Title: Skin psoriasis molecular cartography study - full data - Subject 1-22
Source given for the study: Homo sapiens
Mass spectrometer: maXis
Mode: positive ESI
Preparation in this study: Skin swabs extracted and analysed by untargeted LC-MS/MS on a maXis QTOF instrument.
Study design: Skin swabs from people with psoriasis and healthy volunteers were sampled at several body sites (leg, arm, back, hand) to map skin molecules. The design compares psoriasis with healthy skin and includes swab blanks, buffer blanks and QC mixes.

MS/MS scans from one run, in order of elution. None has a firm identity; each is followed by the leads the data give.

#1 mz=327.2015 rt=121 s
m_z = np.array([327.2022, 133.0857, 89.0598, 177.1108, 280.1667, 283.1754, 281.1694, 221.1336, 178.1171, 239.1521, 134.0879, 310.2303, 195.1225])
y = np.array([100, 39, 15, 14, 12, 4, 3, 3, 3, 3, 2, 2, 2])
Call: [M+H]+ of C14H30O8; best candidate, uncertain: heptaethylene glycol, OCCOCCOCCOCCOCCOCCOCCO. Likely class: Organooxygen compounds. A better scan would help confirm this.
Annotated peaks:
  m/z 89.0598 C4H9O2+
  m/z 133.0857 C6H13O3+
  m/z 195.1225 C8H19O5+
  m/z 283.1754 C12H27O7+ (loss of C2H4O)
  m/z 327.2022 C14H31O8+ precursor
Structure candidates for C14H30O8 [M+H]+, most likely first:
  heptaethylene glycol, OCCOCCOCCOCCOCCOCCOCCO: 0.54
  not listed: 0.46

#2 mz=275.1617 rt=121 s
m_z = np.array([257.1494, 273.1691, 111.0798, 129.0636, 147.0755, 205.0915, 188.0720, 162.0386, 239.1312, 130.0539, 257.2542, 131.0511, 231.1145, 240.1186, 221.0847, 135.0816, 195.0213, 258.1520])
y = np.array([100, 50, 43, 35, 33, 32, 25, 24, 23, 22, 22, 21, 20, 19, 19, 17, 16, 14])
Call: Small ions: 135.0816 C9H11O+.

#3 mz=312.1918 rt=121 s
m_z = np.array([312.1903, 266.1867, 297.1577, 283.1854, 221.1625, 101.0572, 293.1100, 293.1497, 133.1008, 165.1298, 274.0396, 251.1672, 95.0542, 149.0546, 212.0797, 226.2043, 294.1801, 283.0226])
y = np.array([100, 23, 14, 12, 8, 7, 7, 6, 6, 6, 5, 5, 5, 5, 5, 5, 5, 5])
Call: Ion formula probably C15H26N3O4+. A better scan would help confirm this.

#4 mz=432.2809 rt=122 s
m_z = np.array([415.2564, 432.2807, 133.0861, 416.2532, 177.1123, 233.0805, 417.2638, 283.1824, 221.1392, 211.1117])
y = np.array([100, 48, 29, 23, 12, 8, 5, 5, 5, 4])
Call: Likely Nonaethylene glycol, OCCOCCOCCOCCOCCOCCOCCOCCOCCO (C18H38O10, [M+NH4]+). Likely class: Organooxygen compounds.
Annotated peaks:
  m/z 133.0861 C6H13O3+ (*CCOCCOCCO)
  m/z 177.1123 C8H17O4+ (*CCOCCOCCOCCO)
  m/z 211.1117 C15H15O+
  m/z 221.1392 C10H21O5+ (*CCOCCOCCOCCOCCO)
  m/z 415.2564 C18H39O10+ (loss of NH3)
  m/z 432.2807 C18H42NO10+ precursor
Structure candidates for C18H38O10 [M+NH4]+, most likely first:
  Nonaethylene glycol, OCCOCCOCCOCCOCCOCCOCCOCCOCCO: 0.83
  not listed: 0.17

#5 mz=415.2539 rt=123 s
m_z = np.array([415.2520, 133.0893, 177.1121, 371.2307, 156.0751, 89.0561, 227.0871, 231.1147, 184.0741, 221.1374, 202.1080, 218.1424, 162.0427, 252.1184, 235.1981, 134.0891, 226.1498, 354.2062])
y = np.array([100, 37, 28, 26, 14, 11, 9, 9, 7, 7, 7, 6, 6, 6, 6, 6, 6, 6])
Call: Ion formula C18H39O10+; adduct and structure open.

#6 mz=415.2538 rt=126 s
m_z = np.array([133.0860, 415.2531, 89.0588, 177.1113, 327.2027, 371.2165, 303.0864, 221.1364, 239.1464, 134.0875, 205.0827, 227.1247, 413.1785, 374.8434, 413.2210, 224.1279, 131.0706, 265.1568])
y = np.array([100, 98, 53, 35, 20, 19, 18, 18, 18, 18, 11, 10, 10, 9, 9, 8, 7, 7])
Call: Likely Nonaethylene glycol, OCCOCCOCCOCCOCCOCCOCCOCCOCCO (C18H38O10, [M+H]+).
Annotated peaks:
  m/z 89.0588 C4H9O2+ (*CCOCCO)
  m/z 131.0706 C6H11O3+
  m/z 133.0860 C6H13O3+ (*CCOCCOCCO)
  m/z 177.1113 C8H17O4+ (*CCOCCOCCOCCO)
  m/z 327.2027 C14H31O8+ (*OCCOCCOCCOCCOCCOCCOCCO)
  m/z 415.2531 C18H39O10+ precursor
Structure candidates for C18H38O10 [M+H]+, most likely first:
  Nonaethylene glycol, OCCOCCOCCOCCOCCOCCOCCOCCOCCO: 0.82
  OCCOCCOCCOCC(COCCO)COCCOCCOCCO: 0.04
  COCOCOCCCOCOCCCOCOCCCOCCOCCO: 0.03
  not listed: 0.11

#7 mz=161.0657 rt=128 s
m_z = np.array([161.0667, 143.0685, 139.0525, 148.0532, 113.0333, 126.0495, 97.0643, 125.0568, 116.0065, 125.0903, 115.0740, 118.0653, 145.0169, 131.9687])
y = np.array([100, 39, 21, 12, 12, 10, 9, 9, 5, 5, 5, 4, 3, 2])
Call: Neutral losses: HCl to 125.0903.

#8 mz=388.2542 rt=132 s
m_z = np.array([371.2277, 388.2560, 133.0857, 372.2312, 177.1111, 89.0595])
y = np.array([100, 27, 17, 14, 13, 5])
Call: Likely Octaethylene glycol, OCCOCCOCCOCCOCCOCCOCCOCCO (C16H34O9, [M+NH4]+). Likely class: Organooxygen compounds.
Annotated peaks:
  m/z 89.0595 C4H9O2+ (*CCOCCO)
  m/z 133.0857 C6H13O3+ (*CCOCCOCCO)
  m/z 177.1111 C8H17O4+ (*CCOCCOCCOCCO)
  m/z 371.2277 C16H35O9+ (loss of NH3)
  m/z 388.2560 C16H38NO9+ precursor
Structure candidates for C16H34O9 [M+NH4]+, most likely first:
  Octaethylene glycol, OCCOCCOCCOCCOCCOCCOCCOCCO: 0.89
  not listed: 0.11
